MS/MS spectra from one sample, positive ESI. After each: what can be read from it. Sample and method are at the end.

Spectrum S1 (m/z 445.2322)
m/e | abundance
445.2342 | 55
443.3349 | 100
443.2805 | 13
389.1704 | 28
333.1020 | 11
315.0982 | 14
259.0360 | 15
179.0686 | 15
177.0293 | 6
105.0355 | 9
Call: Tentative composition C20H39NaO7P+. RT 678 s.

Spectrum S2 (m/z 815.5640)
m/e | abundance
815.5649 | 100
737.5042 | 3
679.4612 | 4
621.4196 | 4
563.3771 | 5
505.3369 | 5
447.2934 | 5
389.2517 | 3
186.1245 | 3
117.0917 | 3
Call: Tentative composition C46H81NaO8P+. This ion alone may not settle the call. RT 592 s.
Annotated peaks: m/z 117.0917 C6H13O2+ | m/z 505.3369 C28H51NaO4P+ | m/z 737.5042 C40H75NaO8P+ (C6H6 lost) | m/z 815.5649 C46H81NaO8P+ precursor

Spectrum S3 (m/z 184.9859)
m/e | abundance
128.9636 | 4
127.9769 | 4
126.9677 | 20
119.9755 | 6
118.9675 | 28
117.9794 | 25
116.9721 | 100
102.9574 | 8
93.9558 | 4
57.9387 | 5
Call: Likely inorganic or metal-containing ion. RT 651 s.

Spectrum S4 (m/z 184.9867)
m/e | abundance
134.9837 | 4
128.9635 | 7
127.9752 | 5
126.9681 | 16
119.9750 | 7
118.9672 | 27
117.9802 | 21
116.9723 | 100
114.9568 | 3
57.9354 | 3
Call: Likely inorganic or metal-containing ion. RT 673 s.

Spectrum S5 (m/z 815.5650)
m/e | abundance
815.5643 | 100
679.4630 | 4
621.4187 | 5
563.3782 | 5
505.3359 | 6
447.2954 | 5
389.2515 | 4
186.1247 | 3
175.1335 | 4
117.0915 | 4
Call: Tentative composition C46H81NaO8P+. This ion alone may not settle the call. RT 589 s.

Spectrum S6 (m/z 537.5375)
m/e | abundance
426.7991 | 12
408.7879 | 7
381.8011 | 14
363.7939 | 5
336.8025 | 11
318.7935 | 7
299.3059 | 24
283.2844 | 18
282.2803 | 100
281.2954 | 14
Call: [M+H]+ of C34H68N2O2; a weak lead is N-[2-(hexadecanoylamino)ethyl]hexadecanamide, CCCCCCCCCCCCCCCC(=O)NCCNC(=O)CCCCCCCCCCCCCCC or something close to it. RT 681 s.
Chance of each structure for C34H68N2O2 [M+H]+: N-[2-(hexadecanoylamino)ethyl]hexadecanamide, CCCCCCCCCCCCCCCC(=O)NCCNC(=O)CCCCCCCCCCCCCCC, p=0.66 | none of these, p=0.34
Annotated peaks: m/z 281.2954 C18H37N2+ | m/z 282.2803 C18H36NO+ | m/z 299.3059 C18H39N2O+

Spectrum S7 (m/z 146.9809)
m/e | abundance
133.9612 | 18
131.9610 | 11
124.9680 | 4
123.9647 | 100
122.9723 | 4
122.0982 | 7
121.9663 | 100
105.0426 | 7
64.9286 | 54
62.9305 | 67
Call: Likely inorganic or metal-containing ion. RT 731 s.

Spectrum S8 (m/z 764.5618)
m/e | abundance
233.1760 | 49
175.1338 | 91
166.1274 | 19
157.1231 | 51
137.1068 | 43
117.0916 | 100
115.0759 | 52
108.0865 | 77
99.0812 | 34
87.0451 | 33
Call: A weak lead: PC O-36:6, C44H78NO7P, [M+H]+. This scan alone may not settle the call. RT 578 s.
Annotated peaks: m/z 87.0451 C4H7O2+ | m/z 99.0812 C6H11O+ | m/z 115.0759 C6H11O2+ | m/z 117.0916 C6H13O2+ | m/z 157.1231 C9H17O2+ | m/z 175.1338 C9H19O3+ | m/z 233.1760 C12H25O4+

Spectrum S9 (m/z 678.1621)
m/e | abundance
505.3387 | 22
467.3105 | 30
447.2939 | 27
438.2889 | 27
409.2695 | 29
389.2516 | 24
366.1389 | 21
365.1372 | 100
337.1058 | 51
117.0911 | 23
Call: No annotation. RT 694 s.

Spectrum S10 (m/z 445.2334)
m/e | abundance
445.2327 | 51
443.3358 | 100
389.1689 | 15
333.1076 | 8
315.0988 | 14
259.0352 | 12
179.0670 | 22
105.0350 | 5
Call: Tentative composition C20H39NaO7P+. RT 639 s.

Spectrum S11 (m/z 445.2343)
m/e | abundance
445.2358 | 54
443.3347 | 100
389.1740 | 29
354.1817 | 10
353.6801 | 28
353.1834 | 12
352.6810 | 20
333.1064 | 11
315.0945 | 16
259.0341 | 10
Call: Tentative composition C20H39NaO7P+. Much of the strong signal is not assigned to this ion. RT 684 s.

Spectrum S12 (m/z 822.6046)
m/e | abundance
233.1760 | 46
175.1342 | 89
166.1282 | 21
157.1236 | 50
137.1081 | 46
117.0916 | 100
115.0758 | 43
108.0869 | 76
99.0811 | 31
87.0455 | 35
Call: Small ions: 137.1081 C8H13N2+, 87.0455 C4H7O2+. RT 605 s.

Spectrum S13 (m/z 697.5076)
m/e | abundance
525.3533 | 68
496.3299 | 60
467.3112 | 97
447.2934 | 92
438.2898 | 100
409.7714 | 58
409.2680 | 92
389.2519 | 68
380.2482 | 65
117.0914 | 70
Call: No confident match or formula. RT 719 s.

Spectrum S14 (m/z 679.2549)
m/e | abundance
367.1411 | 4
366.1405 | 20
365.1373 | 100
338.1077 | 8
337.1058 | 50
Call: Tentative formulas, best first: C40H39O10+ (score 0.15, explains 96%). RT 650 s.

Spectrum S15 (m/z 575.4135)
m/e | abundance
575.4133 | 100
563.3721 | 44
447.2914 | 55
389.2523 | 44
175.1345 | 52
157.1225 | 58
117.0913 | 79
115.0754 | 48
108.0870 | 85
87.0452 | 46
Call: Small ions: 87.0452 C4H7O2+. RT 617 s.

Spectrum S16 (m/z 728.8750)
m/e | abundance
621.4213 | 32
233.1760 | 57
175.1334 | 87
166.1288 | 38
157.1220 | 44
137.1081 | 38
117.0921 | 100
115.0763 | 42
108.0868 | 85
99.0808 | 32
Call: Small ions: 137.1081 C8H13N2+. RT 622 s.

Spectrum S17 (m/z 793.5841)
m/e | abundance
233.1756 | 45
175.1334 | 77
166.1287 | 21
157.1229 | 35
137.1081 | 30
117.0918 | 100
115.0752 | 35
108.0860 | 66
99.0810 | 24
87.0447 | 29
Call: Small ions: 137.1081 C8H13N2+, 87.0447 C4H7O2+. RT 590 s.

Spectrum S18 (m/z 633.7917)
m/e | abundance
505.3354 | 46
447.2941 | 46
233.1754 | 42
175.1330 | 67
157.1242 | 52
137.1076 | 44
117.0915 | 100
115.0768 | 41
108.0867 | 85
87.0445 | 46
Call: Small ions: 157.1242 C9H17O2+, 87.0445 C4H7O2+. RT 660 s.

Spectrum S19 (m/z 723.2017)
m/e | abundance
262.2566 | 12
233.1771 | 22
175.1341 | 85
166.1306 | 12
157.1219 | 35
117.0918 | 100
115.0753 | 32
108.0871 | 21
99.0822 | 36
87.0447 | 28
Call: Small ions: 99.0822 C6H11O+, 87.0447 C4H7O2+. RT 613 s.

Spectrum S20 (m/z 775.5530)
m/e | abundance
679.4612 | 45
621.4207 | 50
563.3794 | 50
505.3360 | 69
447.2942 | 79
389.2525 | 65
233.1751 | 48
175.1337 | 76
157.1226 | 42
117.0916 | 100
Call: No confident match or formula. RT 578 s.

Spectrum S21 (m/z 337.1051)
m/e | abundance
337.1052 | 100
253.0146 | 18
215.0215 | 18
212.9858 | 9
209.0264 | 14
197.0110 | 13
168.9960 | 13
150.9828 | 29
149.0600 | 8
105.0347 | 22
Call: Tentative composition C18H18NaO5+. This scan alone may not settle the call. RT 749 s.

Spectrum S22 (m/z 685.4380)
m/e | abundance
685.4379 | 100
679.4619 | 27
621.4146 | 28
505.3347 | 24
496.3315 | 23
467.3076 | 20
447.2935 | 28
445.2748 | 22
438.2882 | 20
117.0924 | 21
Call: Tentative composition C42H63NaO4P+. This ion alone may not settle the call. RT 684 s.

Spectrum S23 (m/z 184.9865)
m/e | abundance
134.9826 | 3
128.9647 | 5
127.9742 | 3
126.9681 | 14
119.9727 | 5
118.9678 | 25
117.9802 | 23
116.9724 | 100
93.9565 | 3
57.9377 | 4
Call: Likely inorganic or metal-containing ion. RT 709 s.

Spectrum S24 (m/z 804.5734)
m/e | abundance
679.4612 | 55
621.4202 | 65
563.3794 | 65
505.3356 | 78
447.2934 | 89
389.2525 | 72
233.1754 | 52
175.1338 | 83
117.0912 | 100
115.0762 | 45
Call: No annotation. RT 591 s.

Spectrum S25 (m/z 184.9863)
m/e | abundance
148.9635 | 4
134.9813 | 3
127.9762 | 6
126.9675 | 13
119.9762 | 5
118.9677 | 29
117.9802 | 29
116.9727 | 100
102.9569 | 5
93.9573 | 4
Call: Likely inorganic or metal-containing ion. RT 671 s.

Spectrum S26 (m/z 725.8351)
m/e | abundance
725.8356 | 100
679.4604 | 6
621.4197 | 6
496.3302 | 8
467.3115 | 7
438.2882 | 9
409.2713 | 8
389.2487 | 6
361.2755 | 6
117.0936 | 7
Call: No annotation. RT 588 s.

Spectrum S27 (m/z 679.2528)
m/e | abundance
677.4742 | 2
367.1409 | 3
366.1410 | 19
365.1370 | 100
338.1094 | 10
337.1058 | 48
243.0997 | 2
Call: Tentative formulas, best first: C40H39O10+ (score 0.14, explains 95%). RT 612 s.

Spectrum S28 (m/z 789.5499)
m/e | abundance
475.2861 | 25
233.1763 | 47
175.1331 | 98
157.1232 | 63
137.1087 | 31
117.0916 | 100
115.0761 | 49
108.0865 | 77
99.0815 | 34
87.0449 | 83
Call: Small ions: 137.1087 C8H13N2+, 87.0449 C4H7O2+. RT 596 s.

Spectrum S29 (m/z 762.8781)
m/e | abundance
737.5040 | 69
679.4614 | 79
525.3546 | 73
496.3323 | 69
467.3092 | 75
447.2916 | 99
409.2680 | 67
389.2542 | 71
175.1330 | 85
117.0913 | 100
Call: Not annotated. RT 649 s.

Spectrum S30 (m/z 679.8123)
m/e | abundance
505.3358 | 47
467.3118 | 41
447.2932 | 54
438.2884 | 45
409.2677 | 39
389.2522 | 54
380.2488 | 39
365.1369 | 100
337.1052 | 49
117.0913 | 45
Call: Unassigned. RT 698 s.

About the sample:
Sample origin: Homo sapiens
MS platform: maXis
Preparation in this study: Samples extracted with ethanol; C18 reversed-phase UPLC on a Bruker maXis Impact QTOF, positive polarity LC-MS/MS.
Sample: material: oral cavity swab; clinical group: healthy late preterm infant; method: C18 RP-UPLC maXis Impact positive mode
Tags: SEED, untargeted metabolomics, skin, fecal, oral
